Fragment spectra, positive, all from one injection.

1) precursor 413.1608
[93.0741, 200]; [121.0644, 210] C8H9O+; [151.0762, 348] C9H11O2+; [161.0558, 242]; [163.0375, 467]; [179.0703, 999] C10H11O3+
[191.0347, 389] C10H7O4+; [219.1026, 159] C13H15O3+; [297.0738, 198] C17H13O5+; [329.1080, 195]; [345.0982, 171] C18H17O7+ loss of C5H8; [357.0943, 202] C19H17O7+ loss of C4H8
[357.1094, 246]; [413.1619, 481] C23H25O7+ (precursor)
Best ion formula, uncertain: C23H25O7+. RT = 6.0 min

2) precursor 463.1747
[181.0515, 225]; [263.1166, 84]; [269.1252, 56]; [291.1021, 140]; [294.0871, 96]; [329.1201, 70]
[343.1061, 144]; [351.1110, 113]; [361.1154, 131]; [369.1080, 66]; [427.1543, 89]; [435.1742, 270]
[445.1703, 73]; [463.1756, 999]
Mass differences fit 2 H2O to 427.1543. RT = 6.1 min

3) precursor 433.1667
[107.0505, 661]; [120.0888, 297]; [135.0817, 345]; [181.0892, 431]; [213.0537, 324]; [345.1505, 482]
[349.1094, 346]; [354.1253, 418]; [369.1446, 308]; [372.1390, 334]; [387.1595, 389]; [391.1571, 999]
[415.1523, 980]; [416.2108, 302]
Mass differences fit C2H2O to 391.1571, CH2O2 to 387.1595. RT = 6.2 min

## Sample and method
Source given for the study: unidentified soil organisms
Instrument: TripleTOF 5600
Material: soil
Method: positive mode, TripleTOF 5600
Data set: Nitrogen deposition soil samples
